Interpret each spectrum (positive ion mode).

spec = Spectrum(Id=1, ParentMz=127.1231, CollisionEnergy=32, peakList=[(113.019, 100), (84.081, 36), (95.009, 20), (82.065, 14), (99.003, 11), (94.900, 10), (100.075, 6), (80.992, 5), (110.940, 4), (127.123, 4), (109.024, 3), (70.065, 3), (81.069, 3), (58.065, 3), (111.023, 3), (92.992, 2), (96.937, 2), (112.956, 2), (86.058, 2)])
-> Tentative composition C7H15N2+. The call may need more than this one scan. Much of the strong signal is not assigned to this ion. The spectrum may be mixed. RT = 819 s

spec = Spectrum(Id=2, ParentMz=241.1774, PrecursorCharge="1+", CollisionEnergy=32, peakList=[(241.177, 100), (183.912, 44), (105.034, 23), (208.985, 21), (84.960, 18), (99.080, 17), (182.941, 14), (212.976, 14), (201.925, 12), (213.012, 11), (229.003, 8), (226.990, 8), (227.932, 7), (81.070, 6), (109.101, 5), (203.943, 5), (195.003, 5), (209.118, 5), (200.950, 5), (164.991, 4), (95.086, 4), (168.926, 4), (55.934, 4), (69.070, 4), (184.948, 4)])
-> Fragments with one fitting formula: 109.101 C8H13+. The spectrum may be mixed. RT = 819 s

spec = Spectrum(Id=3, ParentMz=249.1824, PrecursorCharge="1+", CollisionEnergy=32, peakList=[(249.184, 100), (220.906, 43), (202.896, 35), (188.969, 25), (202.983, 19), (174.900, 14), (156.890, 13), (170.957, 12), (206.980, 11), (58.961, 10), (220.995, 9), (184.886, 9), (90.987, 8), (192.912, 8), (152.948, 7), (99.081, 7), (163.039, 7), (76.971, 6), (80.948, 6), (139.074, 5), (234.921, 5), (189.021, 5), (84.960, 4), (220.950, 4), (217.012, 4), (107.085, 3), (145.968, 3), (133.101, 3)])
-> Likely inorganic or metal-containing ion. Confidence 0.80. The spectrum may be mixed. RT = 819 s

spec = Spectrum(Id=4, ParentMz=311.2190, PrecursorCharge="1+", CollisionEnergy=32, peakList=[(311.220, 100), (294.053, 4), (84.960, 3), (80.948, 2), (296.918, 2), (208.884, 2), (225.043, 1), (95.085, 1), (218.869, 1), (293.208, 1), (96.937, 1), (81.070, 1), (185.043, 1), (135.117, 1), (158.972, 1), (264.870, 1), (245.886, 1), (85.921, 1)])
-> Losses from the precursor: H2O to 293.208. Fragments with one fitting formula: 95.085 C7H11+, 81.070 C6H9+. RT = 820 s

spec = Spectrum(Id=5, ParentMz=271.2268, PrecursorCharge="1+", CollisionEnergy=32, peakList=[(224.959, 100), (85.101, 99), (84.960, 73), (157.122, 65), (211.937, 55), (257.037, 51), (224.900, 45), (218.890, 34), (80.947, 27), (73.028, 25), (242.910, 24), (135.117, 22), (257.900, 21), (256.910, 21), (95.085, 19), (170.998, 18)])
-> Tentative composition C16H31O3+. Another ion of the same compound would help confirm this. Much of the strong signal is not assigned to this ion. RT = 820 s

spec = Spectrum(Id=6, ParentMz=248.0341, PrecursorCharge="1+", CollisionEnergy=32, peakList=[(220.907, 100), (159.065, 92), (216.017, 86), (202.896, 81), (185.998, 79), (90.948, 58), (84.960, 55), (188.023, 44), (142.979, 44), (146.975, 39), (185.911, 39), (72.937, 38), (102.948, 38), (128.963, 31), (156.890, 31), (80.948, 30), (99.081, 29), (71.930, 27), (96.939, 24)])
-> Likely inorganic or metal-containing ion. Confidence 0.80. RT = 820 s

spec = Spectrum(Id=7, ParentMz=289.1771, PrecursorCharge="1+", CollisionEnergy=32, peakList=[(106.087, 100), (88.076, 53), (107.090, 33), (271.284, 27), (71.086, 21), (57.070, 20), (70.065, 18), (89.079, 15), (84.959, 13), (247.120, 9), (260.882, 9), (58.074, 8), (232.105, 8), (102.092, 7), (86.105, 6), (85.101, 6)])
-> Fragments with one fitting formula: 106.087 C4H12NO2+, 102.092 C5H12NO+, 88.076 C4H10NO+, 85.101 C6H13+, 71.086 C5H11+, 70.065 C4H8N+, 57.070 C4H9+. The spectrum may be mixed. RT = 820 s

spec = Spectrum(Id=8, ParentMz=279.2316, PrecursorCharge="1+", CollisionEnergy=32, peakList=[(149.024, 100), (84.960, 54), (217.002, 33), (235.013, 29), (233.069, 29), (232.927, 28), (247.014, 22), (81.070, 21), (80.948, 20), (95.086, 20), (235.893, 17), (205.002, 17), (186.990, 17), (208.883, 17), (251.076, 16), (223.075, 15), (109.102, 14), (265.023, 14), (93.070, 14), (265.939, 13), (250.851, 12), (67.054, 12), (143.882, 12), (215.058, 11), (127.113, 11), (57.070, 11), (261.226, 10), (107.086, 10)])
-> Tentative composition C18H31O2+. Another ion of the same compound would help confirm this. Much of the strong signal is not assigned to this ion. The spectrum may be mixed. RT = 820 s

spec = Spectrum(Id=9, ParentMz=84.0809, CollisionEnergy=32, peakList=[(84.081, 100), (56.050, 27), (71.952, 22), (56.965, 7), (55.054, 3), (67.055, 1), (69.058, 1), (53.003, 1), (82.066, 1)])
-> Composition C5H10N+; not identified further. This scan alone may not settle the call. Confidence 0.97. The spectrum may be mixed. RT = 820 s.
Structure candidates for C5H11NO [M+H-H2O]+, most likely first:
- N-Butylformamide, CCCCNC=O (0.08)
- Pentanamide, CCCCC(N)=O (0.04)
- N-Isobutylformamide, CC(C)CNC=O (0.03)
- Diethylformamide, CCN(C=O)CC (0.03)
- something else (0.82)
Peak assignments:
- 55.054 C4H7+ loss of CH3N
- 56.050 C3H6N+ loss of C2H4
- 67.055 C5H7+ loss of NH3
- 84.081 precursor

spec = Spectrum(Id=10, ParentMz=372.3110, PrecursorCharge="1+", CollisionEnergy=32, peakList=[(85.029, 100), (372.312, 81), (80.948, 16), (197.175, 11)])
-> Tentative composition C21H42NO4+. Confidence 0.81. RT = 821 s.
Peak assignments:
- 85.029 C4H5O2+
- 372.312 precursor

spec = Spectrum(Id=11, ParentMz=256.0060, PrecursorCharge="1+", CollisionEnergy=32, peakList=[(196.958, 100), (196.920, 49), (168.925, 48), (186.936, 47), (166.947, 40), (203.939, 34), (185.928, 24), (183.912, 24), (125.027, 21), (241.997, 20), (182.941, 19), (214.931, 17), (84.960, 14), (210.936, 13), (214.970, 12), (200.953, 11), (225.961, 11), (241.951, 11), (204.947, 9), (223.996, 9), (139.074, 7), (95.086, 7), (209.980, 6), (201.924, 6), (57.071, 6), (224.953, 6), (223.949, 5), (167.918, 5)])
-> Likely inorganic or metal-containing ion. Confidence 0.80. The spectrum may be mixed. RT = 821 s

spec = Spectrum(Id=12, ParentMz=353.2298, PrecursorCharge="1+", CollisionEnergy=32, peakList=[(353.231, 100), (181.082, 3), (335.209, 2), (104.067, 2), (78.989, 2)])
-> Tentative composition C18H34NaO5+. Another ion of the same compound would help confirm this. RT = 821 s

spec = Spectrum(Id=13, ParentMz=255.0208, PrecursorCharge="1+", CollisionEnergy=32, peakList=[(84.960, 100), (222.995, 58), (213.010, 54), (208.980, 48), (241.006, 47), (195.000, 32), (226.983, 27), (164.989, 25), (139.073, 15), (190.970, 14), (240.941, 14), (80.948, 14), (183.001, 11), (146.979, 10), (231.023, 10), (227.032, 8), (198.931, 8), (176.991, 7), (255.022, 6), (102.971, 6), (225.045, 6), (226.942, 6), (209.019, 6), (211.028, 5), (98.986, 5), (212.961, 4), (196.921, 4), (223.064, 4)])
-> Probably not a sample metabolite as such: calcium adduct ion, CaC6H15O6S+. Confidence 0.57. The spectrum may be mixed. RT = 821 s

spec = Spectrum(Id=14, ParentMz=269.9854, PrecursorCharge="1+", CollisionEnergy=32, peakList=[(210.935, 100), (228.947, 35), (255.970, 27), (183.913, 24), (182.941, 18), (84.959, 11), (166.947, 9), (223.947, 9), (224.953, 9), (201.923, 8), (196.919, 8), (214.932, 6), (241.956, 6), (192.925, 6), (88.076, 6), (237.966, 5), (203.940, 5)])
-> Likely inorganic or metal-containing ion. Confidence 0.80. RT = 821 s

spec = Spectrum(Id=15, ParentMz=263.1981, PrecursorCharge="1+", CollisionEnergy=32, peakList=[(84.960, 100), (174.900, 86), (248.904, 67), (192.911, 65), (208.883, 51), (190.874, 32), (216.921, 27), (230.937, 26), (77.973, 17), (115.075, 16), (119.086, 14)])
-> Likely inorganic or metal-containing ion. Confidence 0.80. The spectrum may be mixed. RT = 822 s

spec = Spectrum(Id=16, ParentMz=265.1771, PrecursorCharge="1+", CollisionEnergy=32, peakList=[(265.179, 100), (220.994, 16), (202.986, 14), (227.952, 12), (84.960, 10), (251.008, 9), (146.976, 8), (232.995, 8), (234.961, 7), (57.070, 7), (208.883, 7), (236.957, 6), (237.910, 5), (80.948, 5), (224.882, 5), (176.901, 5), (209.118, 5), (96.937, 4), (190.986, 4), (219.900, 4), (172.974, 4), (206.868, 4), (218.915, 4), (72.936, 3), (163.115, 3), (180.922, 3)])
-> Tentative composition C14H26NaO3+. Another ion of the same compound would help confirm this. The spectrum may be mixed. RT = 822 s

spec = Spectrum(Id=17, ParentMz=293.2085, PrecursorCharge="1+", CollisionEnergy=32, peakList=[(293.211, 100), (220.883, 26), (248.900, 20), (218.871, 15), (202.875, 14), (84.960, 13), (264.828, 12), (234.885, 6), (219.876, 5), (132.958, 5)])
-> Likely inorganic or metal-containing ion. Confidence 0.80. The spectrum may be mixed. RT = 822 s

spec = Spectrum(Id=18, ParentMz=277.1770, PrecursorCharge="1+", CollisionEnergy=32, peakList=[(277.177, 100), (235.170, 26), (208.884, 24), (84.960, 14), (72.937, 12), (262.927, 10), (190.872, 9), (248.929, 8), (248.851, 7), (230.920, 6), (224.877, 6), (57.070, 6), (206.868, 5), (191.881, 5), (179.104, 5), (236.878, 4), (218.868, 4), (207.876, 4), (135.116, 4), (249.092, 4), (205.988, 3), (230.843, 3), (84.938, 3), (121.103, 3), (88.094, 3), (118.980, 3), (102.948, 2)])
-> Likely inorganic or metal-containing ion. Confidence 0.80. The spectrum may be mixed. RT = 823 s

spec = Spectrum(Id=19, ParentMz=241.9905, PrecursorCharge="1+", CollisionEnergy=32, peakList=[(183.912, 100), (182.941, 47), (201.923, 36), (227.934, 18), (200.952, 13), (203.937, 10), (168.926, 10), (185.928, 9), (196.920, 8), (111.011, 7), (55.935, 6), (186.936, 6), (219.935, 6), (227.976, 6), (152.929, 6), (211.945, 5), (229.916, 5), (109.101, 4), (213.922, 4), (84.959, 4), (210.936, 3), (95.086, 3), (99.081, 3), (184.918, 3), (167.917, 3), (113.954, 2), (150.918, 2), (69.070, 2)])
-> Likely inorganic or metal-containing ion. Confidence 0.80. RT = 823 s

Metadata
Organism: Homo sapiens
Acquired on: Thermo Q Exactive HF-X Orbitrap
Sample metadata: birth outcome: Live birth; material: seminal plasma; clinical group: low semen quality; seminal quality: LSQ; chromatography: Reversed phase; Acquity UPLC HSS T3 C18 (100 x 2.1mm, 1.8um)
Project: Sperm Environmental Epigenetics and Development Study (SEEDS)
